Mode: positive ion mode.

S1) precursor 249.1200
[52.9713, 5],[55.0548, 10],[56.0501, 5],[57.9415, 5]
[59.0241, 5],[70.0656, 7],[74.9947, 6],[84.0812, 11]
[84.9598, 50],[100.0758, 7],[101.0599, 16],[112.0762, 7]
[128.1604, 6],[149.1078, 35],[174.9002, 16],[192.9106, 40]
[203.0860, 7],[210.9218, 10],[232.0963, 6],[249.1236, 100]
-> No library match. No formula scored well. Fragments with one fitting formula: 149.1078 C9H13N2+, 112.0762 C6H10NO+, 101.0599 C5H9O2+, 84.0812 C5H10N+, 70.0656 C4H8N+, 56.0501 C3H6N+, 55.0548 C4H7+. Eluted at 41 s.

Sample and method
Source: Rattus norvegicus
Acquired on: Q Exactive
Preparation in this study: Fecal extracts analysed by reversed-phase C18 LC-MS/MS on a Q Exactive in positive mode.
Run details: treatment: control diet; material: feces
Study: ONR Primary - Rat - fecal
Accession: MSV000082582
